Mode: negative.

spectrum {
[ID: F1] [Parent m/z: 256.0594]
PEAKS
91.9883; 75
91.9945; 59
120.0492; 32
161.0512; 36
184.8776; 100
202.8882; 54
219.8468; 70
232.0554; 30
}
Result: Likely inorganic or metal-containing ion. This scan alone may not settle the call. The spectrum may be mixed. Eluted at 544 s. CE 53.

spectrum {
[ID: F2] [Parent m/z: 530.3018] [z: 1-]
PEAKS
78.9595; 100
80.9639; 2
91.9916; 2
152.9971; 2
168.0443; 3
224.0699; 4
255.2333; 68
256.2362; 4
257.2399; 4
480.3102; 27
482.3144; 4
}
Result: Likely the lipid LPC 16:0 (C24H50NO7P, [M+Cl]-). Eluted at 544 s. CE 53.
Peak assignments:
  255.2333 C16H31O2-

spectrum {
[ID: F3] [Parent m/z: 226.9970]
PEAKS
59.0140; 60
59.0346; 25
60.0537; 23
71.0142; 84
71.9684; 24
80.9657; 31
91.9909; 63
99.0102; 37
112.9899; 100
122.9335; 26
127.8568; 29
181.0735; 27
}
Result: Probably not a sample metabolite as such: magnesium adduct ion, MgC8H8O4Cl-. Eluted at 548 s. CE 53.

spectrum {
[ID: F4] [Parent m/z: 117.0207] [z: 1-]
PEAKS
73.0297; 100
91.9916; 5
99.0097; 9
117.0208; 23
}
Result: The ion is C5HN4-. This ion alone may not settle the call. Eluted at 551 s. CE 53.

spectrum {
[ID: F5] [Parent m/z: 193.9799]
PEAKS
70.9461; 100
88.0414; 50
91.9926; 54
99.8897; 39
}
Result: Likely inorganic or metal-containing ion. This scan alone may not settle the call. Eluted at 552 s. CE 53.

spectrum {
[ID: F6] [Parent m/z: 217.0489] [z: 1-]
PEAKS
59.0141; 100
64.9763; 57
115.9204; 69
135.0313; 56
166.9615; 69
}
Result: Tentative composition C6H14ClO6-. This scan alone may not settle the call. The spectrum may be mixed. Eluted at 554 s. CE 53.

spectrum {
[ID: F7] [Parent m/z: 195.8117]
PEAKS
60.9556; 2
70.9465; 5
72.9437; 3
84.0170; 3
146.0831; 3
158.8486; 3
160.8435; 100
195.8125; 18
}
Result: Likely inorganic or metal-containing ion. The spectrum may be mixed. Eluted at 554 s. CE 53.

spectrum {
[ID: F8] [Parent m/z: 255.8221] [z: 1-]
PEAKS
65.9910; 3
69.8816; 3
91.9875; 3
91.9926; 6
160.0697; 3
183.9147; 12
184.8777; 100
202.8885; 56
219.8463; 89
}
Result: Likely inorganic or metal-containing ion. Eluted at 555 s. CE 53.

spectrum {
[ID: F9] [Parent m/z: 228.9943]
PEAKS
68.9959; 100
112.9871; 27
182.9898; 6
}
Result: Tentative composition C4H3F6O4-. Eluted at 557 s. CE 53.
Peak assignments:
  182.9898 C3HF6O2- (CH2O2 lost)
  68.9959 CF3-

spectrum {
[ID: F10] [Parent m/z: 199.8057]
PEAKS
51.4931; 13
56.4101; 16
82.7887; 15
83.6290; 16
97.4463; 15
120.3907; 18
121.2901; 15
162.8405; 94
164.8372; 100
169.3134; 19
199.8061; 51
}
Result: Likely inorganic or metal-containing ion. This scan alone may not settle the call. Eluted at 557 s. CE 53.

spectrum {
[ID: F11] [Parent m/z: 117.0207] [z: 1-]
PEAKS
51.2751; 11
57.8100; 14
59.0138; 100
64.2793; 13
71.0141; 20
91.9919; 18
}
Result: The ion is C5HN4-. This ion alone may not settle the call. Some main peaks are unassigned, so the spectrum may be mixed. Eluted at 557 s. CE 53.

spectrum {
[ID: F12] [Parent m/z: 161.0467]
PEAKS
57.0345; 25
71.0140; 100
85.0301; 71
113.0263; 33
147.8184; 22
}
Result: Low-mass fragments fit 85.0301 C4H5O2-, 71.0140 C3H3O2-, 57.0345 C3H5O-. The spectrum may be mixed. Eluted at 558 s. CE 53.

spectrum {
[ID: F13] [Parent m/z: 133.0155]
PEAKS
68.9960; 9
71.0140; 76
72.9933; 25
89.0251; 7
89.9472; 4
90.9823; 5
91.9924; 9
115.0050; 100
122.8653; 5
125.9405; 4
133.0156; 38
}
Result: Mass differences fit H2O to 115.0050. Low-mass fragments fit 72.9933 C2HO3-, 71.0140 C3H3O2-. Eluted at 560 s. CE 53.

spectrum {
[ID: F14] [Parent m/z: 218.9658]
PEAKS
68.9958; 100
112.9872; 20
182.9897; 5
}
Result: C3H2ClF6O2-; most likely C3H2F6O2 as [M+Cl]-. No structure assigned. Eluted at 560 s. CE 53.
Chance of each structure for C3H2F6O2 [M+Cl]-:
  1,1,1,3,3,3-hexafluoropropane-2,2-diol, OC(O)(C(F)(F)F)C(F)(F)F (0.57)
  something else (0.43)
Peak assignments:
  182.9897 C3HF6O2- (HCl lost)
  68.9958 CF3-

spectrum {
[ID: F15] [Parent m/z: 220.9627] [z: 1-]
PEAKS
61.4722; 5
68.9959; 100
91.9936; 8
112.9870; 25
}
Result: Tentatively 1,1,1,3,3,3-hexafluoropropane-2,2-diol, OC(O)(C(F)(F)F)C(F)(F)F (C3H2F6O2, [M+Cl]-). What was isolated is the M+2 isotope of that ion. Eluted at 561 s. CE 53.

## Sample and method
Sample origin: Mus musculus
Mass spectrometer: Thermo Q Exactive Orbitrap
Material: duodenum intestinal content
Time: 4 h after injection
Treatment: vehicle (saline)
This injection: treatment group: Vehicle; sample source: Intestinal content; chromatography: HILIC; Merck SeQuant ZIC-HILIC (150 x 2.1 mm, 5 µm)
Study: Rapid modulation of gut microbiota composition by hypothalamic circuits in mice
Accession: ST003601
